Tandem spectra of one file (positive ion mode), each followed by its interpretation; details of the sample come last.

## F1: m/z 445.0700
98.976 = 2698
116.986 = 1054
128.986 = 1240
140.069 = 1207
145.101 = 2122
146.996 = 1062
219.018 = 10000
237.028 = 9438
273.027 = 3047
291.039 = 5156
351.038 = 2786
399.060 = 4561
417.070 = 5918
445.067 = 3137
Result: Reads as metal adduct ion. Confidence 0.63. Elutes at 0.7 min.

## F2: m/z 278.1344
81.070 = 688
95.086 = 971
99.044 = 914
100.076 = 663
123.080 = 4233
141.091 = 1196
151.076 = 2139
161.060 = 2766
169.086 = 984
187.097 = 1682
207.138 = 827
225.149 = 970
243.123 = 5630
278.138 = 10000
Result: By mass alone: 95.086 C7H11+. Formula: undetermined. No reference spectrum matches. Elutes at 2.0 min.

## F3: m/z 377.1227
95.086 = 862 <C7H11+>
99.044 = 1003 <C5H7O2+>
107.086 = 1100 <C8H11+>
109.065 = 938 <C7H9O+>
123.080 = 804
125.060 = 816 <C7H9O2+>
125.096 = 1375
137.060 = 2283 <C8H9O2+>
151.039 = 10000 <C8H7O3+>
153.055 = 978 <C8H9O3+>
153.091 = 833 <C9H13O2+>
178.063 = 3784 <C10H10O3+•>
181.050 = 1849 <C9H9O4+>
196.073 = 2751 <C10H12O4+•>
Result: Likely formula C19H20O8 ([M+H]+, ion C19H21O8+). Confidence 0.82. Elutes at 3.1 min.

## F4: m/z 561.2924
69.070 = 1508 <C5H9+>
83.086 = 3394 <C6H11+>
97.101 = 2925 <C7H13+>
107.086 = 1541 <C8H11+>
111.081 = 1967 <C7H11O+>
125.096 = 5063
143.070 = 2849 <C7H11O3+>
175.097 = 2761 <C8H15O4+>
189.112 = 3606 <C9H17O4+>
199.096 = 2424 <C10H15O4+>
213.112 = 6079 <C11H17O4+>
227.128 = 10000 <C12H19O4+>
373.186 = 1989 <C18H29O8+>
401.218 = 1831 <C20H33O8+>
Result: Tentative composition C27H45O12+. Elutes at 4.4 min.

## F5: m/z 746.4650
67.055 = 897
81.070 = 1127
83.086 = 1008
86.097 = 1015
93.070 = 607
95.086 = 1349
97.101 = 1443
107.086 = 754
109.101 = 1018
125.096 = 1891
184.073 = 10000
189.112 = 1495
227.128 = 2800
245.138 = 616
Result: By mass alone: 109.101 C8H13+, 107.086 C8H11+, 97.101 C7H13+, 95.086 C7H11+, 93.070 C7H9+, 86.097 C5H12N+, 83.086 C6H11+, 81.070 C6H9+, 67.055 C5H7+. Formula: undetermined. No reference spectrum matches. Elutes at 5.3 min.

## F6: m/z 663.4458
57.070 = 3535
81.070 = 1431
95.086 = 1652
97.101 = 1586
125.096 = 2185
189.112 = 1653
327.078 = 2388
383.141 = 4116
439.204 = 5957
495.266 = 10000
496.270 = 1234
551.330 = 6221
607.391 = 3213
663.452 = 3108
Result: Composition C36H64NaO9+; not identified further. Another ion of the same compound would help confirm this. Much of the strong signal is not assigned to this ion. Elutes at 5.9 min.

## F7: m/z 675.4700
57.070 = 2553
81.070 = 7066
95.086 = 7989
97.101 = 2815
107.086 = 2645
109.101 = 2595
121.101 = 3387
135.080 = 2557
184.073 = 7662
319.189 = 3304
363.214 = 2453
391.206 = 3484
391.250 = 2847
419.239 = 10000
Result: By mass alone: 109.101 C8H13+, 107.086 C8H11+, 97.101 C7H13+, 95.086 C7H11+, 81.070 C6H9+, 57.070 C4H9+. Formula: undetermined. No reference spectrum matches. Elutes at 6.5 min.

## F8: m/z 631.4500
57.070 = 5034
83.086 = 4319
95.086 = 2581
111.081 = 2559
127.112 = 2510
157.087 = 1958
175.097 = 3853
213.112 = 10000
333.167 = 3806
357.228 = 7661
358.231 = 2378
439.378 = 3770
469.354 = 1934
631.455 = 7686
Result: By mass alone: 157.087 C8H13O3+, 95.086 C7H11+, 83.086 C6H11+, 57.070 C4H9+. Formula: undetermined. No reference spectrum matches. Elutes at 6.5 min.

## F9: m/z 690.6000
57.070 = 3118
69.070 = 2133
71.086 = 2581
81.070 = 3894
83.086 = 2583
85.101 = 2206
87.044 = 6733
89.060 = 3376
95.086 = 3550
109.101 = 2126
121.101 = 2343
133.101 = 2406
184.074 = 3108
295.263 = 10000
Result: By mass alone: 109.101 C8H13+, 95.086 C7H11+, 89.060 C4H9O2+, 87.044 C4H7O2+, 85.101 C6H13+, 83.086 C6H11+, 81.070 C6H9+, 71.086 C5H11+, 69.070 C5H9+, 57.070 C4H9+. Often a marker: 89.060 (polyethylene glycol unit); isomers are possible. Formula: undetermined. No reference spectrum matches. Elutes at 6.7 min.

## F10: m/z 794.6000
71.086 = 507 <C5H11+>
81.070 = 1090 <C6H9+>
83.086 = 501 <C6H11+>
86.097 = 1420 <C5H12N+>
93.070 = 545 <C7H9+>
95.086 = 847 <C7H11+>
107.086 = 588 <C8H11+>
109.065 = 436 <C7H9O+>
109.101 = 623 <C8H13+>
121.101 = 515
125.000 = 435 <C2H6O4P+>
125.096 = 556
184.074 = 10000 <C5H15NO4P+>
227.129 = 514 <C12H19O4+>
Result: Likely formula C46H84NO7P ([M+H]+, ion C46H85NO7P+). Class: Glycerophospholipids. This scan alone may not settle the call. Confidence 0.85. Elutes at 6.9 min.

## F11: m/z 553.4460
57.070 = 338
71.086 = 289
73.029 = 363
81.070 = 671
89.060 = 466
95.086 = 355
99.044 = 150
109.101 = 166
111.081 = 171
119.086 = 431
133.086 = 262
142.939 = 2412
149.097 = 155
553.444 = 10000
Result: By mass alone: 119.086 C9H11+, 109.101 C8H13+, 95.086 C7H11+, 89.060 C4H9O2+, 81.070 C6H9+, 73.029 C3H5O2+, 71.086 C5H11+, 57.070 C4H9+. Often a marker: 89.060 (polyethylene glycol unit); isomers are possible. Formula: undetermined. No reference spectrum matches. Elutes at 7.1 min.

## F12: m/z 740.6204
57.070 = 3125 <C4H9+>
71.086 = 2839 <C5H11+>
81.070 = 2263 <C6H9+>
85.101 = 2151 <C6H13+>
87.044 = 1755 <C4H7O2+>
89.060 = 10000
95.086 = 1708 <C7H11+>
109.101 = 1125 <C8H13+>
133.086 = 5171
177.113 = 1544
262.252 = 1592 <C18H32N+>
411.362 = 3767
412.365 = 1794
447.346 = 1225
Result: Likely formula C40H82O10 ([M+NH4]+, ion C40H86NO10+). Confidence 0.86. Elutes at 7.2 min.
Structure candidates for C40H82O10 [M+NH4]+, most likely first: CCCCCCCCCCCCCCCCCCCCCCOCCOCCOCCOCCOCCOCCOCCOCCOCCO (in silico), p=0.16; other, p=0.84

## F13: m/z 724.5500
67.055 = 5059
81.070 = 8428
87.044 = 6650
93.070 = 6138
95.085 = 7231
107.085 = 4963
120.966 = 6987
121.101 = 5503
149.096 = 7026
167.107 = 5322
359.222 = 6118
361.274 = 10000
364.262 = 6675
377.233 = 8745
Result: Ranked ion formulas (unconfirmed): C45H74NO6+ 0.53. Under C45H74NO6+: fragment formulas: 377.233 C22H33O5+, 361.274 C23H37O3+, 359.222 C22H31O4+, 167.107 C10H15O2+, 107.085 C8H11+, 95.085 C7H11+, 93.070 C7H9+, 87.044 C4H7O2+, 81.070 C6H9+, 67.055 C5H7+. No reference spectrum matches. Elutes at 7.6 min.

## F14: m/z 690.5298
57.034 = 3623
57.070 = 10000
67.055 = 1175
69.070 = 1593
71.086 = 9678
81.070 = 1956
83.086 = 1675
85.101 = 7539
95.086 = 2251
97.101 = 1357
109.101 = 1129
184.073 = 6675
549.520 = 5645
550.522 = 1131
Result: By mass alone: 109.101 C8H13+, 97.101 C7H13+, 95.086 C7H11+, 85.101 C6H13+, 83.086 C6H11+, 81.070 C6H9+, 71.086 C5H11+, 69.070 C5H9+, 67.055 C5H7+, 57.070 C4H9+, 57.034 C3H5O+. Formula: undetermined. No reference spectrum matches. Elutes at 7.7 min.

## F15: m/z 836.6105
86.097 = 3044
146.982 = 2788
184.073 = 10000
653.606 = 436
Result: Tentatively the lipid PC 40:6 (C48H84NO8P, [M+H]+). What was isolated is the M+2 isotope of that ion. Confidence 0.57. Elutes at 7.7 min.

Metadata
Sample origin: Homo sapiens
MS platform: Q Exactive
Study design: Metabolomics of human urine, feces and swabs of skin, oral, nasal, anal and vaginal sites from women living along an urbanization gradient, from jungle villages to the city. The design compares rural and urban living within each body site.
Sample metadata: clinical group: healthy; material: oral cavity; method: C18 positive ESI, Q Exactive; extract: ethanol-water (9:1)
Data set: Amerindians UrbanizationGradient
